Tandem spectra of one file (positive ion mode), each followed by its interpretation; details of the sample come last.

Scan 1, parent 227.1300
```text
1. '79.0545','9.7' C6H7+ (C6H12O4 lost)
2. '81.0701','14.0' C6H9+ (C6H10O4 lost)
3. '83.0856','7.1' C6H11+ (C6H8O4 lost)
4. '85.0649','8.8' C5H9O+ (C7H10O3 lost)
5. '93.0700','21.1' C7H9+ (C5H10O4 lost)
6. '95.0493','11.4' C6H7O+ (C6H12O3 lost)
7. '95.0857','15.5' C7H11+ (C5H8O4 lost)
8. '97.0647','7.7' C6H9O+ (C6H10O3 lost)
9. '100.1122','48.7'
10. '105.0699','9.6' C8H9+ (C4H10O4 lost)
11. '107.0857','22.3' C8H11+ (C4H8O4 lost)
12. '109.0650','9.1' C7H9O+ (C5H10O3 lost)
13. '109.1013','15.4' C8H13+ (C4H6O4 lost)
14. '111.0442','32.1' C6H7O2+ (C6H12O2 lost)
15. '111.0804','7.3' C7H11O+ (C5H8O3 lost)
16. '121.1013','36.4' C9H13+ (C3H6O4 lost)
17. '123.0806','13.8' C8H11O+ (C4H8O3 lost)
18. '123.1169','8.8' C9H15+ (C3H4O4 lost)
19. '125.0599','15.3' C7H9O2+ (C5H10O2 lost)
20. '127.0755','7.8' C7H11O2+ (C5H8O2 lost)
21. '131.0856','29.1' C10H11+ (C2H8O4 lost)
22. '133.1013','19.0' C10H13+ (C2H6O4 lost)
23. '135.0806','13.5' C9H11O+ (C3H8O3 lost)
24. '135.1169','9.5' C10H15+ (C2H4O4 lost)
25. '139.1124','7.7' C9H15O+ (C3H4O3 lost)
26. '149.0963','100.0' C10H13O+ (C2H6O3 lost)
27. '149.1326','9.1' C11H17+ (CH2O4 lost)
28. '151.1120','62.6' C10H15O+ (C2H4O3 lost)
29. '153.0912','8.4' C9H13O2+ (C3H6O2 lost)
30. '167.1069','59.4' C10H15O2+ (C2H4O2 lost)
31. '177.0912','54.6' C11H13O2+ (CH6O2 lost)
32. '181.1224','8.5' C11H17O2+ (CH2O2 lost)
33. '195.1018','85.7' C11H15O3+ (CH4O lost)
34. '209.1181','9.8' C12H17O3+ (H2O lost)
35. '209.1685','9.3'
36. '213.1123','56.7' C11H17O4+ (CH2 lost)
```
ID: Likely formula C12H18O4 ([M+H]+, ion C12H19O4+). Retention time: 7.1 min.

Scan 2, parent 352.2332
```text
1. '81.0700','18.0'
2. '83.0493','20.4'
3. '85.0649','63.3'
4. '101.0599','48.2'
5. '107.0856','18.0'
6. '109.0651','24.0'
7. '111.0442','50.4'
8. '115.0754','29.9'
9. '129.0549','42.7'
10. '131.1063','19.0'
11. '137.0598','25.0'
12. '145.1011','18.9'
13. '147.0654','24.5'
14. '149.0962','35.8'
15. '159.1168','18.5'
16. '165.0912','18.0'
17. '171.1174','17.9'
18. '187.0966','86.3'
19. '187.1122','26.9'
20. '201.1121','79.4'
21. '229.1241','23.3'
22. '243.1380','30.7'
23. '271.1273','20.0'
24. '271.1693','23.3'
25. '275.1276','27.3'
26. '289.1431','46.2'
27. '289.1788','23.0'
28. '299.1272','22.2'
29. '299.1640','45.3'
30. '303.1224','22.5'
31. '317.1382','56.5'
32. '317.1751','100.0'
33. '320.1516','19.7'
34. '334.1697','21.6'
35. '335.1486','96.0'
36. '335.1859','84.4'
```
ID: Composition C16H34NO7+; not identified further. A better scan would help confirm this. Some main peaks are unassigned, so the spectrum may be mixed. Retention time: 7.1 min.

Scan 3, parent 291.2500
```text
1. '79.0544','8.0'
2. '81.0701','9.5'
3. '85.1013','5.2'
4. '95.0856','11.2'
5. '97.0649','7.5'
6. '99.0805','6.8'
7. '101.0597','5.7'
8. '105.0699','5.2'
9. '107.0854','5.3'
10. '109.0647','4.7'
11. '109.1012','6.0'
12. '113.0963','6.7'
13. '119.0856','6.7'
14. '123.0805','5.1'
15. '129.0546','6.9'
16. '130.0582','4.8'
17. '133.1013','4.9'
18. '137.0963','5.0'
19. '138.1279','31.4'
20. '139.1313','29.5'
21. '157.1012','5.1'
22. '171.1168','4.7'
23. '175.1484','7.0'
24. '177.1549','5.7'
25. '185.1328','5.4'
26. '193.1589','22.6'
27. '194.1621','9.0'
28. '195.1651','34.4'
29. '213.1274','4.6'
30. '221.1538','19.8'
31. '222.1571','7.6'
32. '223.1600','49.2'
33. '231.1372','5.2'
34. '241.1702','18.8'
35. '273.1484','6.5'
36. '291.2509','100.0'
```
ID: Small ions: 85.1013 C6H13+, 81.0701 C6H9+, 79.0544 C6H7+. Retention time: 7.2 min.

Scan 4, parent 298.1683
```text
1. '81.0701','26.5' C6H9+
2. '83.0857','12.1' C6H11+
3. '93.0699','2.5'
4. '95.0856','31.4' C7H11+
5. '97.1012','5.1' C7H13+
6. '100.1121','2.9'
7. '107.0855','2.9'
8. '109.1013','18.1' C8H13+ (C4H15NO5S lost)
9. '111.0806','2.6'
10. '119.0857','2.6'
11. '123.0804','3.1'
12. '123.1169','4.8' C9H15+ (C3H13NO5S lost)
13. '135.0807','2.6'
14. '140.0013','60.0' C2H6NO4S+ (C10H22O lost)
15. '142.0864','2.8'
16. '170.1908','2.6'
17. '182.1906','45.9'
18. '183.0554','22.3'
19. '200.2011','100.0' C12H26NO+ (H2O4S lost)
20. '203.1069','3.3'
21. '217.1233','2.6'
22. '218.2118','40.7' C12H28NO2+ (SO3 lost)
23. '221.1184','4.1'
24. '225.1488','2.8'
25. '234.1481','5.0'
26. '235.1331','5.2'
27. '245.1169','2.6'
28. '245.1546','3.1'
29. '249.1122','3.1'
30. '263.1273','6.3'
31. '263.1644','4.2'
32. '266.1399','5.3'
33. '280.1579','71.1' C12H26NO4S+ (H2O lost)
34. '281.1386','16.4'
35. '281.1749','5.3'
36. '298.1686','67.6' C12H28NO5S+ (precursor)
```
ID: Likely formula C12H27NO5S ([M+H]+, ion C12H28NO5S+). Retention time: 7.2 min.

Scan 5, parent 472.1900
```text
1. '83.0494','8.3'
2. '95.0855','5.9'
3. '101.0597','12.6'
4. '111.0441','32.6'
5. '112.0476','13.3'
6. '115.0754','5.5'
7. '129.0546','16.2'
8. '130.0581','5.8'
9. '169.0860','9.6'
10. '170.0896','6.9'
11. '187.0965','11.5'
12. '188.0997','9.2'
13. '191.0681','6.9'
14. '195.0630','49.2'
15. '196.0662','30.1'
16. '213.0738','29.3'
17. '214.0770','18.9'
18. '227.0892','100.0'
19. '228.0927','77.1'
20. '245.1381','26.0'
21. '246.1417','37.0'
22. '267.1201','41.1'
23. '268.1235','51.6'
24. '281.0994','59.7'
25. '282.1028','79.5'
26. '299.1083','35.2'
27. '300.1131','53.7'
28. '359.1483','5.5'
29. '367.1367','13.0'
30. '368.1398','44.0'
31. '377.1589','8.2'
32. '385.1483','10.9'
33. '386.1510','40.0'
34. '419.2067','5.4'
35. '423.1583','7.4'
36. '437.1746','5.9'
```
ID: Small ions: 169.0860 C9H13O3+, 129.0546 C6H9O3+, 115.0754 C6H11O2+, 111.0441 C6H7O2+, 101.0597 C5H9O2+, 95.0855 C7H11+, 83.0494 C5H7O+. Retention time: 7.2 min.

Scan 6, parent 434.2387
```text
1. '81.0702','5.6' C6H9+
2. '83.0492','4.5' C5H7O+
3. '85.0284','10.2' C4H5O2+
4. '89.0599','5.7' C4H9O2+
5. '91.0542','3.0'
6. '95.0490','3.6'
7. '95.0855','3.2'
8. '97.0648','3.1'
9. '99.0442','15.9' C5H7O2+
10. '101.0598','12.3' C5H9O2+
11. '107.0856','4.8' C8H11+
12. '109.0650','3.4'
13. '111.0441','16.7' C6H7O2+
14. '112.1119','4.1'
15. '119.0856','4.3' C9H11+
16. '121.1011','4.3' C9H13+
17. '123.0801','2.9'
18. '127.0388','5.9' C6H7O3+
19. '129.0545','9.3' C6H9O3+
20. '133.0860','5.1' C6H13O3+
21. '133.1016','4.6' C10H13+
22. '137.0601','3.3'
23. '145.0497','100.0' C6H9O4+
24. '147.0653','8.3' C6H11O4+
25. '149.0964','2.8'
26. '159.1169','3.6'
27. '189.0913','3.0'
28. '199.0966','34.6' C10H15O4+
29. '201.1121','3.6'
30. '217.1069','26.3' C10H17O5+
31. '309.1327','13.3'
32. '327.1437','8.8'
33. '345.1545','18.1' C16H25O8+ (C4H11NO lost)
34. '353.1715','3.1'
35. '399.1830','7.3'
36. '417.1900','6.0'
```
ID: Likely formula C20H32O9 ([M+NH4]+, ion C20H36NO9+). Retention time: 7.2 min.

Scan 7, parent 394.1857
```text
1. '79.0544','1.6'
2. '81.0701','1.8'
3. '83.0493','17.6' C5H7O+
4. '91.0542','2.0'
5. '95.0856','2.0'
6. '97.0649','12.2' C6H9O+
7. '101.0598','9.4' C5H9O2+
8. '105.0699','3.0'
9. '107.0856','1.6'
10. '111.0441','100.0' C6H7O2+
11. '115.0754','35.7' C6H11O2+
12. '119.0856','1.7'
13. '121.1013','2.0'
14. '123.0803','4.4' C8H11O+
15. '129.0547','45.6' C6H9O3+
16. '139.0756','1.9'
17. '143.0704','37.8' C7H11O3+
18. '147.0653','3.3'
19. '157.1011','1.8'
20. '161.0810','33.5' C7H13O4+
21. '173.0960','1.6'
22. '185.0810','32.5' C9H13O4+
23. '187.0966','1.9'
24. '201.1117','1.7'
25. '217.1073','95.1' C10H17O5+ (C10H11NO2 lost)
26. '299.1640','2.1'
27. '313.1425','1.7'
28. '313.1794','2.1'
29. '317.1384','1.8'
30. '331.1536','2.5'
31. '331.1885','2.5'
32. '341.1381','1.6'
33. '341.1757','2.5'
34. '359.1709','97.8'
35. '377.1588','6.3' C20H25O7+ (NH3 lost)
36. '377.1978','4.2'
```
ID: Ion formula probably C20H28NO7+. Retention time: 7.3 min.

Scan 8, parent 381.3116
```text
1. '81.0700','8.3' C6H9+
2. '85.0649','4.5' C5H9O+
3. '93.0699','7.3' C7H9+
4. '95.0856','8.9' C7H11+
5. '105.0699','5.6' C8H9+
6. '107.0857','7.7' C8H11+
7. '109.0652','5.4' C7H9O+
8. '109.1014','5.6' C8H13+
9. '119.0859','6.3' C9H11+
10. '121.1015','5.7' C9H13+
11. '123.0806','7.2' C8H11O+
12. '125.0596','4.8' C7H9O2+
13. '133.1012','6.0' C10H13+
14. '135.0810','6.1' C9H11O+
15. '145.1013','5.1' C11H13+
16. '147.0809','4.7' C10H11O+
17. '149.0959','5.2' C10H13O+
18. '157.1016','5.4' C12H13+
19. '159.1169','5.5' C12H15+
20. '171.1170','6.3' C13H15+
21. '173.0965','5.3' C12H13O+
22. '187.1122','5.6' C13H15O+ (C9H26N2O2 lost)
23. '215.1070','6.1'
24. '229.1227','6.1'
25. '257.1550','5.2'
26. '271.1328','6.4'
27. '285.1484','6.7'
28. '303.1591','6.0'
29. '320.2584','4.6' C20H34NO2+ (C2H7NO lost)
30. '331.1544','5.1'
31. '345.1696','5.3'
32. '346.1726','5.8'
33. '363.1817','7.0'
34. '363.2535','9.7'
35. '364.1824','5.7'
36. '381.3120','100.0' C22H41N2O3+ (precursor)
```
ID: Ion formula probably C22H41N2O3+. This spectrum alone may not be enough to confirm it. Retention time: 7.4 min.

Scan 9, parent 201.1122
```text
1. '77.0058','5.4'
2. '81.0701','33.7' C6H9+ (C4H8O4 lost)
3. '83.0493','21.3' C5H7O+ (C5H10O3 lost)
4. '83.0857','6.2' C6H11+ (C4H6O4 lost)
5. '91.0542','5.7' C7H7+ (C3H10O4 lost)
6. '93.0699','7.0' C7H9+ (C3H8O4 lost)
7. '95.0856','34.4' C7H11+ (C3H6O4 lost)
8. '99.0807','7.9' C6H11O+ (C4H6O3 lost)
9. '101.0599','87.4' C5H9O2+ (C5H8O2 lost)
10. '105.0697','9.7' C8H9+ (C2H8O4 lost)
11. '107.0856','7.4' C8H11+ (C2H6O4 lost)
12. '109.0649','30.2' C7H9O+ (C3H8O3 lost)
13. '109.1012','15.4' C8H13+ (C2H4O4 lost)
14. '111.0442','89.9' C6H7O2+ (C4H10O2 lost)
15. '119.0856','6.1' C9H11+ (CH6O4 lost)
16. '123.0805','10.4' C8H11O+ (C2H6O3 lost)
17. '123.1169','9.5' C9H15+ (CH2O4 lost)
18. '127.0758','9.3' C7H11O2+ (C3H6O2 lost)
19. '129.0547','100.0' C6H9O3+ (C4H8O lost)
20. '131.0854','9.9'
21. '137.0598','31.1' C8H9O2+ (C2H8O2 lost)
22. '137.0961','6.2' C9H13O+ (CH2O2 + H2O lost)
23. '141.0910','29.0' C8H13O2+ (C2H4O2 lost)
24. '145.1015','15.3'
25. '147.0654','46.5' C6H11O4+ (C4H6 lost)
26. '151.0755','8.0' C9H11O2+ (CH6O2 lost)
27. '151.1121','6.4'
28. '155.0859','6.9'
29. '157.1012','6.0'
30. '159.0811','8.5'
31. '159.1173','11.6'
32. '169.0863','6.4' C9H13O3+ (CH4O lost)
33. '173.0959','8.1'
34. '173.1321','8.9'
35. '183.1018','14.7' C10H15O3+ (H2O lost)
36. '201.1116','23.6' C10H17O4+ (precursor)
```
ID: Ion formula probably C10H17O4+. A better scan would help confirm this. Retention time: 7.4 min.

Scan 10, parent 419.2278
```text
1. '83.0493','6.7' C5H7O+
2. '101.0598','35.9' C5H9O2+
3. '111.0442','63.3' C6H7O2+
4. '129.0547','78.2' C6H9O3+
5. '147.0653','44.8' C6H11O4+
6. '183.1017','19.5' C10H15O3+
7. '201.1123','100.0' C10H17O4+
8. '255.1589','1.8'
9. '311.1483','2.1'
10. '329.1594','4.3' C16H25O7+ (C4H10O2 lost)
11. '401.2195','1.3'
```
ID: Tentatively (AA-BD)2 linear, O=C(O)CCCCC(=O)OCCCCOC(=O)CCCCC(=O)OCCCCO (C20H34O9, [M+H]+). Likely class: Hydroxy acids and derivatives. Retention time: 7.4 min.
Chance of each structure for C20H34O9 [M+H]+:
  (AA-BD)2 linear, O=C(O)CCCCC(=O)OCCCCOC(=O)CCCCC(=O)OCCCCO: 61%
  none of these: 39%

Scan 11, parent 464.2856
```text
1. '81.0700','10.0' C6H9+
2. '83.0493','7.7' C5H7O+
3. '95.0492','9.5' C6H7O+
4. '95.0855','9.0' C7H11+
5. '97.0649','7.4' C6H9O+
6. '99.0442','13.7' C5H7O2+
7. '101.0598','14.2' C5H9O2+
8. '107.0856','9.5' C8H11+
9. '109.1013','8.3' C8H13+
10. '111.0442','23.4' C6H7O2+
11. '112.1121','9.6'
12. '119.0856','8.2' C9H11+
13. '129.0547','38.9' C6H9O3+
14. '131.0858','7.6' C10H11+
15. '135.0805','7.6' C9H11O+
16. '147.0654','37.2' C6H11O4+
17. '149.0234','23.7' C8H5O3+
18. '167.0703','7.6' C9H11O3+
19. '183.1017','9.7' C10H15O3+
20. '193.0498','95.8' C10H9O4+
21. '201.1121','100.0' C10H17O4+
22. '237.0759','72.8' C12H13O5+
23. '329.1606','20.4'
24. '369.1687','8.2'
25. '383.1829','11.0'
26. '385.0914','9.4'
27. '387.1787','8.6'
28. '397.1626','7.4'
29. '401.1936','13.1'
30. '403.1017','9.2'
31. '411.1740','12.0'
32. '415.1750','9.2'
33. '429.1181','29.1'
34. '429.1914','18.9'
35. '447.2013','16.0'
36. '447.3442','9.9'
```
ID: Ion formula probably C22H42NO9+. This spectrum alone may not be enough to confirm it. Retention time: 7.4 min.

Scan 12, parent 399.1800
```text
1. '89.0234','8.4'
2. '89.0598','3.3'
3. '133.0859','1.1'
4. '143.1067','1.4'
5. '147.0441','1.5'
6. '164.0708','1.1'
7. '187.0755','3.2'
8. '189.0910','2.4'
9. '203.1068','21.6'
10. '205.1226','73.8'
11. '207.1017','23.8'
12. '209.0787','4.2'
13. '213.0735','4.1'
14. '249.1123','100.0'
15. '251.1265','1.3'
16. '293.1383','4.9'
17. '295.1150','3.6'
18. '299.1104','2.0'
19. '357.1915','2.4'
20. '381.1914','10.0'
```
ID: Ranked ion formulas (unconfirmed): C23H27O6+ 0.75. If C23H27O6+: fragment formulas: 293.1383 C16H21O5+, 249.1123 C14H17O4+, 207.1017 C12H15O3+, 205.1226 C13H17O2+, 203.1068 C13H15O2+, 89.0234 C3H5O3+. Retention time: 7.5 min.

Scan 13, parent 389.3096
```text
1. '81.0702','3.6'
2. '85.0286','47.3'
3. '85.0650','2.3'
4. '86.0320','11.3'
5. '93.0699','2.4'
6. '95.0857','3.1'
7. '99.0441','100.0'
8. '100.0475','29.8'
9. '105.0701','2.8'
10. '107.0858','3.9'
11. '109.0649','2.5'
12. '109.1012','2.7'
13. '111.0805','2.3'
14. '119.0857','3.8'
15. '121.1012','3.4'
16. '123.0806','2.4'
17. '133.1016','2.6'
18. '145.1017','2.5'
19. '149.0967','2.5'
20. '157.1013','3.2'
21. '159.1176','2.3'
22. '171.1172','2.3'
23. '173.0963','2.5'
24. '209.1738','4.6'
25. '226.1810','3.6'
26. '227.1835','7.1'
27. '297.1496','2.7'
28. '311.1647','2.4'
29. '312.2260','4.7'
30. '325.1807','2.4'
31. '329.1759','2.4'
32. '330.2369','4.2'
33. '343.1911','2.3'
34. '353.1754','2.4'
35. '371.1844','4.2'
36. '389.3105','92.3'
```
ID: Ion formula probably C21H42NO5+. The selected precursor is its M+1 isotope peak. Retention time: 7.5 min.

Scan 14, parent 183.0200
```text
1. '81.0701','1.0'
2. '95.0855','1.7'
3. '102.0464','2.4'
4. '109.1012','1.3'
5. '113.9637','1.8'
6. '123.0805','1.8'
7. '123.1168','1.1'
8. '137.0152','14.9' C8H6Cl+ (CH2O2 lost)
9. '137.0960','1.2'
10. '165.0102','100.0' C9H6ClO+ (H2O lost)
11. '183.0208','50.4' C9H8ClO2+ (precursor)
```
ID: Likely formula C9H7ClO2 ([M+H]+, ion C9H8ClO2+). Retention time: 7.6 min.
Chance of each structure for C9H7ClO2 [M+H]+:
  4-chlorocinnamic acid, O=C(O)C=Cc1ccc(Cl)cc1: 28%
  3-(2-chlorophenyl)prop-2-enoic acid, O=C(O)C=Cc1ccccc1Cl: 6%
  6-chloro-3-methyl-3H-2-benzofuran-1-one, CC1OC(=O)c2cc(Cl)ccc21: 4%
  3-(3-chlorophenyl)prop-2-enoic acid, O=C(O)C=Cc1cccc(Cl)c1: 3%
  none of these: 59%

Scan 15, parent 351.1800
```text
1. '81.0700','28.8' C6H9+
2. '93.0699','21.8' C7H9+
3. '95.0491','21.6' C6H7O+
4. '95.0856','35.2' C7H11+
5. '105.0700','22.0' C8H9+
6. '107.0856','36.3' C8H11+
7. '109.0650','26.2' C7H9O+
8. '109.1013','28.6' C8H13+
9. '119.0856','32.7' C9H11+
10. '121.1013','33.7' C9H13+
11. '123.0807','25.4' C8H11O+
12. '133.1010','32.4' C10H13+
13. '145.1010','25.2' C11H13+
14. '157.1012','28.4' C12H13+ (C7H14O6 lost)
15. '159.1170','25.4' C12H15+ (C7H12O6 lost)
16. '161.0963','21.9' C11H13O+ (C8H14O5 lost)
17. '171.1166','25.4' C13H15+ (C6H12O6 lost)
18. '172.9556','39.9'
19. '173.1326','24.5' C13H17+ (C6H10O6 lost)
20. '185.1323','21.9' C14H17+ (C5H10O6 lost)
21. '189.1279','29.4' C13H17O+ (C6H10O5 lost)
22. '199.1120','21.4' C14H15O+ (C5H12O5 lost)
23. '213.1276','24.1' C15H17O+ (C4H10O5 lost)
24. '227.1431','21.8' C16H19O+ (C3H8O5 lost)
25. '231.1374','21.8' C15H19O2+ (C4H8O4 lost)
26. '245.1536','23.1' C16H21O2+ (C3H6O4 lost)
27. '273.1486','36.8' C17H21O3+ (C2H6O3 lost)
28. '287.1642','32.1' C18H23O3+ (CH2O2 + H2O lost)
29. '301.1428','26.5' C18H21O4+ (CH6O2 lost)
30. '305.1743','23.5' C18H25O4+ (CH2O2 lost)
31. '315.1619','23.5'
32. '315.1892','22.3'
33. '319.1539','21.0' C18H23O5+ (CH4O lost)
34. '333.1693','48.1' C19H25O5+ (H2O lost)
35. '333.2060','23.0'
36. '351.1788','100.0' C19H27O6+ (precursor)
```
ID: Likely formula C19H26O6 ([M+H]+, ion C19H27O6+). Retention time: 7.7 min.

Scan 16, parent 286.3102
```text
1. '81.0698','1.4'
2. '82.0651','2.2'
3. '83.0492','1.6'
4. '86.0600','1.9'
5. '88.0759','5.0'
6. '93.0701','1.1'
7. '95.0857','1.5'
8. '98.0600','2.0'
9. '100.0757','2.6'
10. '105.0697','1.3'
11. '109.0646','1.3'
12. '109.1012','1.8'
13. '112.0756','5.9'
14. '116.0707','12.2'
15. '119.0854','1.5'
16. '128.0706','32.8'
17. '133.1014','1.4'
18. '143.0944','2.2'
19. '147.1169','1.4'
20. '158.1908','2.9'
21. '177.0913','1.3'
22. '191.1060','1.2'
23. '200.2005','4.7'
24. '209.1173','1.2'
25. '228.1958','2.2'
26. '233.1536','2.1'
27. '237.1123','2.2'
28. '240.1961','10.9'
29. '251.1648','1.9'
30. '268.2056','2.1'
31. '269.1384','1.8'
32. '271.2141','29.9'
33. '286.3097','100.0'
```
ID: Small ions: 158.1908 C10H24N+, 88.0759 C4H10NO+, 86.0600 C4H8NO+, 82.0651 C5H8N+. Retention time: 7.7 min.

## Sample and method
Source given for the study: environmental samples
Acquired on: Q Exactive
Study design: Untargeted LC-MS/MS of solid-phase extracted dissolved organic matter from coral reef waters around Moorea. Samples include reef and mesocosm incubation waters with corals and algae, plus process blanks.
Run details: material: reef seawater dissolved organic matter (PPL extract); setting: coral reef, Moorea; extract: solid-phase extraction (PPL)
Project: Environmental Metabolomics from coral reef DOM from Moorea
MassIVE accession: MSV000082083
